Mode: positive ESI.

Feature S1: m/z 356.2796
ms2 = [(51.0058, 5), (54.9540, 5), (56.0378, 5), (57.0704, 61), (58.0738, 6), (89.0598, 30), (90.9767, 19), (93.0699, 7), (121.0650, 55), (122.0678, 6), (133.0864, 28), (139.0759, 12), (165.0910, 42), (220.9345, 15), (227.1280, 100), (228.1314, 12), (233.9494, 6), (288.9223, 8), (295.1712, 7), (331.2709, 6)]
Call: Assigned ions: 227.1280 C12H19O4+, 165.0910 C10H13O2+, 139.0759 C8H11O2+, 121.0650 C8H9O+, 93.0699 C7H9+, 57.0704 C4H9+. [M+NH4]+ of C20H34O4, probably CC(C)(C)CC(C)(C)c1ccc(OCCOCCOCCO)cc1. Class: Benzene and substituted derivatives. RT = 392 s.
Ranked candidates for C20H34O4 [M+NH4]+: CC(C)(C)CC(C)(C)c1ccc(OCCOCCOCCO)cc1 0.71; other 0.29

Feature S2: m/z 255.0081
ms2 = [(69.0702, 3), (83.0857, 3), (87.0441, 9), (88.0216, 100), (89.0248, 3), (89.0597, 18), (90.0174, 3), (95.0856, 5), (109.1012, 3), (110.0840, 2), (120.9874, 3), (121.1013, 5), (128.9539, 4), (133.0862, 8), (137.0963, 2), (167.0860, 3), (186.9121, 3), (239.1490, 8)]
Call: C10H11N2S3+; most likely C10H10N2S3 as [M+H]+. No structure assigned. Class: Benzothiazoles. RT = 341 s.
Ranked candidates for C10H10N2S3 [M+H]+: 1,3-benzothiazol-2-yl N,N-dimethylcarbamodithioate, CN(C)C(=S)Sc1nc2ccccc2s1 0.38; other 0.62

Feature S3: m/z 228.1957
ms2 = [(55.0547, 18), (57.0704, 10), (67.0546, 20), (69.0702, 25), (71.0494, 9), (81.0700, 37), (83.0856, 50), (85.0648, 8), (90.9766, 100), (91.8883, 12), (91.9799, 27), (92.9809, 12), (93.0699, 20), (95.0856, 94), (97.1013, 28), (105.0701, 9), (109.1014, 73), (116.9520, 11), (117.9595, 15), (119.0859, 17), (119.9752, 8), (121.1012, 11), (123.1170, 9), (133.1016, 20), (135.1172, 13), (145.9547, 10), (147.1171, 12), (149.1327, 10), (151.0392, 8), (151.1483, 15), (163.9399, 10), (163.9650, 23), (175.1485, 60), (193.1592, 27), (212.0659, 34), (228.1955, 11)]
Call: The ion is C13H26NO2+. RT = 367 s

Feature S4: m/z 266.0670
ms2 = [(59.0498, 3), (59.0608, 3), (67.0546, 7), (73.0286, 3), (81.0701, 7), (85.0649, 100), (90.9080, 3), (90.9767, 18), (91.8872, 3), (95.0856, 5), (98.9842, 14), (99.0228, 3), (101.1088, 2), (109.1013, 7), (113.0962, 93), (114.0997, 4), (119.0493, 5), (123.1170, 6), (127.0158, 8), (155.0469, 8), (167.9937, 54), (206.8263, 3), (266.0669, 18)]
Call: Ranked ion formulas (unconfirmed): C13H16NOS2+ (67% of fragment height). Fragments with one fitting formula: 81.0701 C6H9+, 67.0546 C5H7+. RT = 348 s

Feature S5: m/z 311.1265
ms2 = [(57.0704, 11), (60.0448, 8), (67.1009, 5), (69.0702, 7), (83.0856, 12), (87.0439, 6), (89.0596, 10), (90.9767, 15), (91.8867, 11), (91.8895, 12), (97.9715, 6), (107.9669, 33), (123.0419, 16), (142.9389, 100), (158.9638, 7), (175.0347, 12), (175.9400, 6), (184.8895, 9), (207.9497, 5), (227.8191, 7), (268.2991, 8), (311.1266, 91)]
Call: Fragments with one fitting formula: 89.0596 C4H9O2+, 83.0856 C6H11+, 69.0702 C5H9+, 60.0448 C2H6NO+, 57.0704 C4H9+. RT = 393 s

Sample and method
Acquired on: Q Exactive
Study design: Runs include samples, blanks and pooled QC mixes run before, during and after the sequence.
Study: Laboratory UC Berkeley Metabolomics
